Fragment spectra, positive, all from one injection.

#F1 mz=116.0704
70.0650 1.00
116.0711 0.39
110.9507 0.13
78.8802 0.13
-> Ion C5H10NO2+, likely [M+H]+ of C5H9NO2; structure open. Likely class: Carboxylic acids and derivatives. Confidence 0.73. Retention 5.9 min. Collision energy 50.
Peak formulas, by exact mass: 116.0711 = C5H10NO2+ (precursor) | 70.0650 = C4H8N+ (loss of CH2O2)
Ranked candidates for C5H9NO2 [M+H]+: Proline, O=C(O)C1CCCN1: 0.26 | other: 0.74

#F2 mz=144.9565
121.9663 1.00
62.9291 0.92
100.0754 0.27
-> Reads as inorganic or metal-containing ion. Confidence 0.80. Retention 5.9 min. Collision energy 50.

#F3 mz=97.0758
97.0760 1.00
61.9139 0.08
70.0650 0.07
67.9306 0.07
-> Ion formula probably C5H9N2+. Retention 5.9 min. Collision energy 50.

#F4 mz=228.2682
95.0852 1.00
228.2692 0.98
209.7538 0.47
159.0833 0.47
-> Ion formula probably C15H34N+. The spectrum may be mixed. Retention 5.9 min. Collision energy 50.

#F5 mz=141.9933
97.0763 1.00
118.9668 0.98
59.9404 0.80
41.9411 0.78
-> Reads as inorganic or metal-containing ion. Confidence 0.65. The spectrum may be mixed. Retention 5.9 min. Collision energy 50.

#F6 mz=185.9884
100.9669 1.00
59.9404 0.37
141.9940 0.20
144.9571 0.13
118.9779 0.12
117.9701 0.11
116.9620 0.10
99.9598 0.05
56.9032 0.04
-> Reads as inorganic or metal-containing ion. Confidence 0.80. The spectrum may be mixed. Retention 5.9 min. Collision energy 50.

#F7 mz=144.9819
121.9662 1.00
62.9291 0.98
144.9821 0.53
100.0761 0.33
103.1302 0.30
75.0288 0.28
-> Reads as inorganic or metal-containing ion. A better scan would help confirm this. Confidence 0.78. The spectrum may be mixed. Retention 5.9 min. Collision energy 50.

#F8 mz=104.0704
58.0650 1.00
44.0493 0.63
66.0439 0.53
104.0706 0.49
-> Ion C4H10NO2+, likely [M+H]+ of C4H9NO2; structure open. Confidence 0.73. Retention 5.9 min. Collision energy 50.
Peak formulas, by exact mass: 104.0706 = C4H10NO2+ (precursor) | 58.0650 = C3H8N+ (loss of CH2O2) | 44.0493 = C2H6N+ (loss of C2H4O2)
Ranked candidates for C4H9NO2 [M+H]+: N-Ethylglycine, CCNCC(=O)O: 0.25 | Dimethylglycine, CN(C)CC(=O)O: 0.06 | 3-amino-1-hydroxybutan-2-one, CC(N)C(=O)CO: 0.04 | Methyl L-alaninate, COC(=O)C(C)N: 0.04 | other: 0.61

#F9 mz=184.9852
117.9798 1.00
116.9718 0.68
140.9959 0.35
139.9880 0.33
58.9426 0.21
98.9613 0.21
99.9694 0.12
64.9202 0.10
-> Reads as inorganic or metal-containing ion. Confidence 0.80. Retention 6.0 min. Collision energy 50.

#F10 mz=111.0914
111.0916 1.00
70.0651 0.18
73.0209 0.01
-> The ion is C6H11N2+. A better scan would help confirm this. Confidence 0.97. Retention 6.0 min. Collision energy 50.
Peak formulas, by exact mass: 111.0916 = C6H11N2+ (precursor) | 70.0651 = C4H8N+ (loss of C2H3N)

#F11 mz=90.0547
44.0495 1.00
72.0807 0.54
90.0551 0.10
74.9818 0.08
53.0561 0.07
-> Ion C3H8NO2+, likely [M+H]+ of C3H7NO2; structure open. Confidence 0.73. Retention 6.0 min. Collision energy 50.
Peak formulas, by exact mass: 90.0551 = C3H8NO2+ (precursor) | 44.0495 = C2H6N+ (loss of CH2O2)
Ranked candidates for C3H7NO2 [M+H]+: beta-Alanine, NCCC(=O)O: 0.26 | Sarcosine, CNCC(=O)O: 0.04 | other: 0.70

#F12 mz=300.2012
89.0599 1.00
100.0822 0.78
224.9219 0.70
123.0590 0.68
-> Ion formula probably C12H30NO7+. Another ion of the same compound would help confirm this. Some main peaks are unassigned, so the spectrum may be mixed. Retention 6.0 min. Collision energy 50.

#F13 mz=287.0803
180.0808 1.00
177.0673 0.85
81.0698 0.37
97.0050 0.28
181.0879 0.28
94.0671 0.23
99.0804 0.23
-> Ion formula probably C9H21O6P2+. Confidence 0.70. Retention 6.0 min. Collision energy 50.
Peak formulas, by exact mass: 177.0673 = C7H14O3P+ (loss of C2H7O3P) | 99.0804 = C6H11O+ (loss of C3H10O5P2) | 97.0050 = CH6O3P+ (loss of C8H15O3P) | 81.0698 = C6H9+
Ranked candidates for C9H20O6P2 [M+H]+: CCC1(COP(C)(=O)OC)COP(C)(=O)OC1: 0.38 | other: 0.62

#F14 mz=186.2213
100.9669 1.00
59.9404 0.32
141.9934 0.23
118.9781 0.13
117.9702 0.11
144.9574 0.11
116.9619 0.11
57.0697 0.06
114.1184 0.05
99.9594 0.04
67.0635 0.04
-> Ion formula probably C12H28N+. A better scan would help confirm this. Some main peaks are unassigned, so the spectrum may be mixed. The spectrum may be mixed. Retention 6.0 min. Collision energy 50.

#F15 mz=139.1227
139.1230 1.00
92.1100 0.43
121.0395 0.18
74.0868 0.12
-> The ion is C8H15N2+. A better scan would help confirm this. The spectrum may be mixed. Retention 6.0 min. Collision energy 50.

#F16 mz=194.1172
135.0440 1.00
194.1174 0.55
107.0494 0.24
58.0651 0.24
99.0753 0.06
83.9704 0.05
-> Mass differences fit C3H9N to 135.0440. No formula scored well. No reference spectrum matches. Retention 6.0 min. Collision energy 50.

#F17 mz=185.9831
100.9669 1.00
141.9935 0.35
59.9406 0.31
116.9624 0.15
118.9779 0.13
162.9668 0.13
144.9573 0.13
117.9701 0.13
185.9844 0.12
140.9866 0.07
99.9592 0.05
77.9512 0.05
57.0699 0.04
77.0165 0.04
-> Reads as inorganic or metal-containing ion. Confidence 0.80. Retention 6.0 min. Collision energy 50.

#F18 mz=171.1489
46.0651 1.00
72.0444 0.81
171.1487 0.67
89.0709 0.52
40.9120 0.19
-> Ion C9H19N2O+, likely [M+H]+ of C9H18N2O; structure open. Confidence 0.81. Retention 6.0 min. Collision energy 50.
Peak formulas, by exact mass: 171.1487 = C9H19N2O+ (precursor) | 89.0709 = C3H9N2O+ (loss of C6H10) | 72.0444 = C3H6NO+ (loss of C6H13N) | 46.0651 = C2H8N+ (loss of C7H11NO)

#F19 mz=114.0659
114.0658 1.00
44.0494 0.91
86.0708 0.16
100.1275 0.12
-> Ion C4H8N3O+, likely [M+H]+ of C4H7N3O; structure open. Confidence 0.73. Retention 6.0 min. Collision energy 50.
Peak formulas, by exact mass: 114.0658 = C4H8N3O+ (precursor) | 86.0708 = C3H8N3+ (loss of CO) | 44.0494 = C2H6N+ (loss of C2H2N2O)
Ranked candidates for C4H7N3O [M+H]+: Creatinine, CN1CC(=O)NC1=N: 0.26 | other: 0.74

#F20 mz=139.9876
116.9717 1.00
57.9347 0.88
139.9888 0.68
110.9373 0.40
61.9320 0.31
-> Reads as inorganic or metal-containing ion. Confidence 0.65. Retention 6.0 min. Collision energy 50.

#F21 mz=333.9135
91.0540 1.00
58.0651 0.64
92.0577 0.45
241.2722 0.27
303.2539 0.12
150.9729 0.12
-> No formula scored well. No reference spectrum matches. The spectrum may be mixed. Retention 6.0 min. Collision energy 50.

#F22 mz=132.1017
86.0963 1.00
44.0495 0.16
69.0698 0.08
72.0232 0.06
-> [M+H]+ of C6H13NO2; probably Leucine, CC(C)CC(N)C(=O)O or a near isomer. Confidence 0.82. Retention 6.0 min. Collision energy 50.
Peak formulas, by exact mass: 86.0963 = C5H12N+ (loss of CH2O2) | 69.0698 = C5H9+ (loss of CH5NO2) | 44.0495 = C2H6N+ (loss of C4H8O2)
Ranked candidates for C6H13NO2 [M+H]+: Leucine, CC(C)CC(N)C(=O)O: 0.82 | other: 0.18

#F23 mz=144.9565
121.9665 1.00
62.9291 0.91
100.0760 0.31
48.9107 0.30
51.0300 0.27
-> Reads as inorganic or metal-containing ion. Confidence 0.65. Retention 6.0 min. Collision energy 50.

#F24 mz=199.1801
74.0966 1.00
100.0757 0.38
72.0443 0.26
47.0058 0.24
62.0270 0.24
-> Ion C11H23N2O+, likely [M+H]+ of C11H22N2O; structure open. Confidence 0.73. Retention 6.0 min. Collision energy 50.
Peak formulas, by exact mass: 100.0757 = C5H10NO+ (loss of C6H13N) | 74.0966 = C4H12N+ (loss of C7H11NO) | 72.0443 = C3H6NO+ (loss of C8H17N)

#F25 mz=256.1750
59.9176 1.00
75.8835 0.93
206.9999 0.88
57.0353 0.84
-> The ion is C10H26NO6+. Another ion of the same compound would help confirm this. Some main peaks are unassigned, so the spectrum may be mixed. Retention 6.0 min. Collision energy 50.

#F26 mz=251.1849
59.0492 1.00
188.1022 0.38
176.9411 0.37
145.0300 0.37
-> Ion formula probably C12H27O5+. A better scan would help confirm this. Some main peaks are unassigned, so the spectrum may be mixed. Retention 6.0 min. Collision energy 50.

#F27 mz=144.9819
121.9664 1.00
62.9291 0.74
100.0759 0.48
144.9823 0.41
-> Reads as inorganic or metal-containing ion. A better scan would help confirm this. Confidence 0.78. The spectrum may be mixed. Retention 6.0 min. Collision energy 50.

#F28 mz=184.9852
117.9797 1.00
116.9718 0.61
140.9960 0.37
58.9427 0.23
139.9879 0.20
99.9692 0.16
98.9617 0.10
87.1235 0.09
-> Reads as inorganic or metal-containing ion. Confidence 0.80. Retention 6.0 min. Collision energy 50.

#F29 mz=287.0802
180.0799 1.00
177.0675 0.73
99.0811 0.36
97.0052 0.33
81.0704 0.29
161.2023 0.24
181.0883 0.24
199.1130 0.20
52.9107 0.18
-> Ion formula probably C9H21O6P2+. Some main peaks are unassigned, so the spectrum may be mixed. Retention 6.0 min. Collision energy 50.

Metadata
MS platform: Thermo Orbitrap Exploris 240
Run type: blank
Study: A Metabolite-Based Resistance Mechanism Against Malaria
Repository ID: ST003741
